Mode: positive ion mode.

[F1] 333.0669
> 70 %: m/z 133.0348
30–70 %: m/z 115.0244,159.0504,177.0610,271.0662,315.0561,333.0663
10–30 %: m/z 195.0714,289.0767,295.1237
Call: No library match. No confident formula. Precursor loses H2O to 315.0561, CO2 to 289.0767. Collision energy 27.5.

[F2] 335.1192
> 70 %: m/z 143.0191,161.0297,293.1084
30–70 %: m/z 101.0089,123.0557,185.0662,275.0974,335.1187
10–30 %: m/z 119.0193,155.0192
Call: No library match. No confident formula. Precursor loses C2H2O to 293.1084. By mass alone: 123.0557 C6H7N2O+. Collision energy 27.5.

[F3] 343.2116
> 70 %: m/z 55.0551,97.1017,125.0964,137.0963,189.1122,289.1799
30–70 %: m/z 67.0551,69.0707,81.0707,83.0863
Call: Ion C18H31O6+, likely [M+H]+ of C18H30O6; structure open. Estimated probability 0.76. Collision energy 27.5.

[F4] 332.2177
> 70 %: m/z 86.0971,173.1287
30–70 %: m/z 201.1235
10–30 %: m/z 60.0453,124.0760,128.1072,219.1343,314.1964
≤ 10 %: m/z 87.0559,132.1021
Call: Fragments: 219.1343 C9H19N2O4+, 201.1235 C9H17N2O3+, 173.1287 C8H17N2O2+, 124.0760 C7H10NO+, 86.0971 C5H12N+, 60.0453 C2H6NO+. Tentatively Ser-Ile-Leu, CCC(C)C(NC(=O)C(N)CO)C(=O)NC(CC(C)C)C(=O)O or a related isomer (C15H29N3O5, [M+H]+). Likely class: Carboxylic acids and derivatives. Estimated probability 0.51. Collision energy 27.5.
Possible structures for C15H29N3O5 [M+H]+ (probability): Ser-Ile-Ile, CCC(C)C(NC(=O)C(NC(=O)C(N)CO)C(C)CC)C(=O)O 16%; Ser-Ile-Leu, CCC(C)C(NC(=O)C(N)CO)C(=O)NC(CC(C)C)C(=O)O 10%; Ser-Leu-Leu, CC(C)CC(NC(=O)C(CC(C)C)NC(=O)C(N)CO)C(=O)O 4%; Ser-Leu-Ile, CCC(C)C(NC(=O)C(CC(C)C)NC(=O)C(N)CO)C(=O)O 4%; not listed 66%

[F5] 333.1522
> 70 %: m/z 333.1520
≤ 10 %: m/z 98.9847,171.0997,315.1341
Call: Ion formula probably C13H26NaO8+. Estimated probability 0.83. Collision energy 27.5.

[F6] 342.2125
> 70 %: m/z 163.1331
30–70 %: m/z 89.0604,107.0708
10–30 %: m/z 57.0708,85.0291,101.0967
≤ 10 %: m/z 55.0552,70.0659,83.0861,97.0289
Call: [M+NH4]+ of C14H28O8; probably CCCCOCCOCCOC1OC(CO)C(O)C(O)C1O or a near isomer. Likely class: Organooxygen compounds. Estimated probability 0.73. Collision energy 27.5.
Possible structures for C14H28O8 [M+NH4]+ (probability): CCCCOCCOCCOC1OC(CO)C(O)C(O)C1O 73%; not listed 27%

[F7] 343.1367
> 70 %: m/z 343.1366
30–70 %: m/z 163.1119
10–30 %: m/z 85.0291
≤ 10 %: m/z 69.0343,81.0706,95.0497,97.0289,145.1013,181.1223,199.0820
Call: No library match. No confident formula. By mass alone: 163.1119 C11H15O+, 145.1013 C11H13+, 95.0497 C6H7O+, 85.0291 C4H5O2+, 81.0706 C6H9+. Collision energy 27.5.

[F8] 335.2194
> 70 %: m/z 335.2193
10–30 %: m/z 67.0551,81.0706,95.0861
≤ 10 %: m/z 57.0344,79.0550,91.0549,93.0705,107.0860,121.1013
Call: Ion C18H32NaO4+, likely [M+Na]+ of C18H32O4; structure open. Estimated probability 0.76. Collision energy 27.5.

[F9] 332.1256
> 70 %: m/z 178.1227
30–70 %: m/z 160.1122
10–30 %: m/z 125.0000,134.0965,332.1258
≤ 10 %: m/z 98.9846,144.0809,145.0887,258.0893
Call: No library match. Candidate ion formulas, none certain: C14H23NO6P+, score 0.14; C19H19NNaO3+, score 0.09. By mass alone: 160.1122 C11H14N+, 144.0809 C10H10N+, 134.0965 C9H12N+. Collision energy 27.5.

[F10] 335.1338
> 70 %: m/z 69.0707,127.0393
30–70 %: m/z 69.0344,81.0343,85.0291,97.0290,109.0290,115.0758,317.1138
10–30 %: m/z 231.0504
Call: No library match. No confident formula. By mass alone: 127.0393 C6H7O3+, 109.0290 C6H5O2+, 97.0290 C5H5O2+, 85.0291 C4H5O2+, 81.0343 C5H5O+. Collision energy 27.5.

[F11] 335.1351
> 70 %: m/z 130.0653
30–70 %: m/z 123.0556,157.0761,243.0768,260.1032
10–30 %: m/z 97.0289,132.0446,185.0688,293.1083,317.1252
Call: Ion C15H19N4O5+, likely [M+H]+ of C15H18N4O5; structure open. Estimated probability 0.72. Collision energy 27.5.

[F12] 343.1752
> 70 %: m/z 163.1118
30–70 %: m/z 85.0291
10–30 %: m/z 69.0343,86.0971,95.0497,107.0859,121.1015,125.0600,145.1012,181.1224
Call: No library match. No confident formula. Precursor loses C6H10O5 to 181.1224, C6H12O6 to 163.1118. By mass alone: 163.1118 C11H15O+, 145.1012 C11H13+, 125.0600 C7H9O2+, 95.0497 C6H7O+, 85.0291 C4H5O2+. Collision energy 27.5.

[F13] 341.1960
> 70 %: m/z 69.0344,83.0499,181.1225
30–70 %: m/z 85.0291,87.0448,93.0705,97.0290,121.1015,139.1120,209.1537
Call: Ion formula probably C18H29O6+. Estimated probability 0.78. Collision energy 27.5.

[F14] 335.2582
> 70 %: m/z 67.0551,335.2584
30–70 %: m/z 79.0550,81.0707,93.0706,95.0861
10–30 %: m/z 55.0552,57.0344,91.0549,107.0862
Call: A weak lead: MG 18:3, C21H36O4, [M+H-H2O]+. Estimated probability 0.60. Collision energy 27.5.

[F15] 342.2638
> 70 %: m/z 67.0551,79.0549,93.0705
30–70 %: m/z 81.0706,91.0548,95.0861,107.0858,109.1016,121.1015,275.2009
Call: Ion C19H36NO4+, likely [M+NH4]+ of C19H32O4; structure open. Estimated probability 0.90. Collision energy 27.5.

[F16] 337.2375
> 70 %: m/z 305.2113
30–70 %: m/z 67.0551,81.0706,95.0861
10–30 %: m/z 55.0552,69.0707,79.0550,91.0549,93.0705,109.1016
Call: Peaks explained: 305.2113 C19H29O3+, 81.0706 C6H9+, 67.0551 C5H7+. Ion C20H33O4+, likely [M+H]+ of C20H32O4; structure open. Estimated probability 0.73. Collision energy 27.5.

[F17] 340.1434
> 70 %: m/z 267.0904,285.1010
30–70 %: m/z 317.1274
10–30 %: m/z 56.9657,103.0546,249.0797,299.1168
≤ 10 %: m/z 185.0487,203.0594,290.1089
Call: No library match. No confident formula. Precursor loses C3H9NO2 to 249.0797. By mass alone: 103.0546 C8H7+. Collision energy 27.5.

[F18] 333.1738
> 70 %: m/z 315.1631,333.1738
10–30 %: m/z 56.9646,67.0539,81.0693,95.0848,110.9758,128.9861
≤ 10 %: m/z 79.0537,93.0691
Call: Probably not a sample metabolite as such: calcium adduct ion, CaC18H29O3+. Estimated probability 0.52. Collision energy 27.5.

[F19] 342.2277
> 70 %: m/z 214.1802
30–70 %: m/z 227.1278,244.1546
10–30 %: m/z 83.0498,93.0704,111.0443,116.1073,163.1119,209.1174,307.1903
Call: Ion formula probably C18H32NO5+. Estimated probability 0.83. Collision energy 27.5.

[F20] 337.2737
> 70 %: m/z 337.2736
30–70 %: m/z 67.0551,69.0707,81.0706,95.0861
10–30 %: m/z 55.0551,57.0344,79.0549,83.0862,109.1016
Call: Assigned ions: 81.0706 C6H9+, 67.0551 C5H7+. Likely the lipid MG 18:2 (C21H38O4, [M+H-H2O]+). Estimated probability 0.70. Collision energy 27.5.

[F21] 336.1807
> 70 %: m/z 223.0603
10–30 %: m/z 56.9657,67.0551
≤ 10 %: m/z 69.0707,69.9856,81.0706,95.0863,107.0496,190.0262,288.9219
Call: Ion formula probably C18H26NO5+. Estimated probability 0.59. Collision energy 27.5.

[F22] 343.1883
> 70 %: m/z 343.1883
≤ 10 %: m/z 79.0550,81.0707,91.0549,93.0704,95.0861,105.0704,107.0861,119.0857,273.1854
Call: Fragments: 107.0861 C8H11+, 95.0861 C7H11+, 93.0704 C7H9+, 81.0707 C6H9+. Ion formula probably C19H28NaO4+. Estimated probability 0.60. Collision energy 27.5.

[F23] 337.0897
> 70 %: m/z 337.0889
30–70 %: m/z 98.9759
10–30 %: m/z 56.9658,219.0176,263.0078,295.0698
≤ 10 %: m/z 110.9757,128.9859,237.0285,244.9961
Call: Probably not a sample metabolite as such: calcium adduct ion, CaC8H22N2O8Na+. Estimated probability 0.64. Collision energy 27.5.

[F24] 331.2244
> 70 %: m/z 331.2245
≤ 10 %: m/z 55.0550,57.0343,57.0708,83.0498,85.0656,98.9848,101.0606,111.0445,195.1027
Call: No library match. No confident formula. By mass alone: 111.0445 C6H7O2+, 85.0656 C5H9O+, 83.0498 C5H7O+. Collision energy 27.5.

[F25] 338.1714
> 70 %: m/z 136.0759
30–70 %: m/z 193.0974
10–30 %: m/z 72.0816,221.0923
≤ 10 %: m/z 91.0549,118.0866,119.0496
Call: Tentatively Gly-Tyr-Val, CC(C)C(NC(=O)C(Cc1ccc(O)cc1)NC(=O)CN)C(=O)O or a related isomer (C16H23N3O5, [M+H]+). Estimated probability 0.52. Collision energy 27.5.
Possible structures for C16H23N3O5 [M+H]+ (probability): Gly-Tyr-Val, CC(C)C(NC(=O)C(Cc1ccc(O)cc1)NC(=O)CN)C(=O)O 43%; Tyr-Gly-Val, CC(C)C(NC(=O)CNC(=O)C(N)Cc1ccc(O)cc1)C(=O)O 3%; not listed 54%

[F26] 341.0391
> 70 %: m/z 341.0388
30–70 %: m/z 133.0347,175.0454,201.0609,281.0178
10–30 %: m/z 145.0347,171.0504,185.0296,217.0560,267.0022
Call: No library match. No confident formula. Precursor loses C2H4O2 to 281.0178. Collision energy 27.5.

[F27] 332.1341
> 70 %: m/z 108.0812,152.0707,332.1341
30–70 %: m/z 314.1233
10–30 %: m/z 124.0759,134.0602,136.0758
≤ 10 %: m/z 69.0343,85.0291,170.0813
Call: Tentatively Pyridoxine + O-Hex, Cc1ncc(COC2OC(CO)C(O)C(O)C2O)c(CO)c1O or a related isomer (C14H21NO8, [M+H]+). Likely class: Pyridines and derivatives. Estimated probability 0.68. Collision energy 27.5.
Possible structures for C14H21NO8 [M+H]+ (probability): Pyridoxine + O-Hex, Cc1ncc(COC2OC(CO)C(O)C(O)C2O)c(CO)c1O 24%; Cc1ncc(COCC2OC(O)C(O)C(O)C2O)c(CO)c1O 6%; Cc1ncc(COC2(CO)OC(CO)C(O)C2O)c(CO)c1O 4%; not listed 66%

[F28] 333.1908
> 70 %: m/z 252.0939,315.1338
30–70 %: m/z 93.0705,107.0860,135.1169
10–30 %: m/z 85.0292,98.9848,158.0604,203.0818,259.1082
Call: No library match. No confident formula. By mass alone: 135.1169 C10H15+, 107.0860 C8H11+, 93.0705 C7H9+, 85.0292 C4H5O2+. Collision energy 27.5.

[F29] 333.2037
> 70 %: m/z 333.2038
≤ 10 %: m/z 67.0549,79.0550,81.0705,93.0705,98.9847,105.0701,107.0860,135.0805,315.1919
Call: Fragment formulas: 107.0860 C8H11+, 105.0701 C8H9+, 79.0550 C6H7+. Ion C18H30NaO4+, likely [M+Na]+ of C18H30O4; structure open. Estimated probability 0.87. Collision energy 27.5.

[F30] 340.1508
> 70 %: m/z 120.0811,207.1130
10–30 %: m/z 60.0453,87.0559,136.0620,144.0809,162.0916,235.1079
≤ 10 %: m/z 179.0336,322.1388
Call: Tentatively Ser-Phe-Ser, NC(CO)C(=O)NC(Cc1ccccc1)C(=O)NC(CO)C(=O)O or a related isomer (C15H21N3O6, [M+H]+). Likely class: Polypeptides. Estimated probability 0.63. Collision energy 27.5.
Possible structures for C15H21N3O6 [M+H]+ (probability): Ser-Phe-Ser, NC(CO)C(=O)NC(Cc1ccccc1)C(=O)NC(CO)C(=O)O 63%; Phe-Ser-Ser, NC(Cc1ccccc1)C(=O)NC(CO)C(=O)NC(CO)C(=O)O 3%; not listed 34%

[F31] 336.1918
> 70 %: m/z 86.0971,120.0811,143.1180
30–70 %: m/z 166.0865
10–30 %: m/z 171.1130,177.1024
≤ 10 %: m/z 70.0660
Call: Tentatively Gly-Leu-Phe, CC(C)CC(NC(=O)CN)C(=O)NC(Cc1ccccc1)C(=O)O or a related isomer (C17H25N3O4, [M+H]+). Estimated probability 0.52. Collision energy 27.5.
Possible structures for C17H25N3O4 [M+H]+ (probability): Gly-Leu-Phe, CC(C)CC(NC(=O)CN)C(=O)NC(Cc1ccccc1)C(=O)O 29%; Gly-Phe-Leu, CC(C)CC(NC(=O)C(Cc1ccccc1)NC(=O)CN)C(=O)O 5%; Gly-Phe-Ile, CCC(C)C(NC(=O)C(Cc1ccccc1)NC(=O)CN)C(=O)O 5%; Gly-Ile-Phe, CCC(C)C(NC(=O)CN)C(=O)NC(Cc1ccccc1)C(=O)O 5%; not listed 56%

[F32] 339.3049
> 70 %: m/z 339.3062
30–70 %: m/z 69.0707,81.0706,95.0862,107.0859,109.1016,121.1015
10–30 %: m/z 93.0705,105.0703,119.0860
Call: Peaks explained: 121.1015 C9H13+, 109.1016 C8H13+, 95.0862 C7H11+, 81.0706 C6H9+. Ion formula probably C25H39+. Estimated probability 0.58. Collision energy 27.5.
Possible structures for C25H42O2 [M+H-2H2O]+ (probability): CC(=CCCC(C)C1CCC2(C)CC3(O)C(C)CCC3C(C)=CCC12)CO 11%; CC(=CCCC(C)C1(O)CCC(C)=CCC=C(C)CCC=C(C)CC1)CO 4%; not listed 85%

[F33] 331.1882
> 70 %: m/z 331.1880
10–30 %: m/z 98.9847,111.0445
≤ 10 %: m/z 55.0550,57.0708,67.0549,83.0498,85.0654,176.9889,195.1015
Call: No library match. No confident formula. By mass alone: 111.0445 C6H7O2+, 85.0654 C5H9O+, 83.0498 C5H7O+. Collision energy 27.5.

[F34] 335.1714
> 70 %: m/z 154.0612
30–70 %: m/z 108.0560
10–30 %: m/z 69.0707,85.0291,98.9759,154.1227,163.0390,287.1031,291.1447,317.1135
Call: Ion C16H23N4O4+, likely [M+H]+ of C16H22N4O4; structure open. Estimated probability 0.76. Collision energy 27.5.

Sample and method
Species named by the depositors: Calystegia hederacea
Acquired on: Q Exactive
Title: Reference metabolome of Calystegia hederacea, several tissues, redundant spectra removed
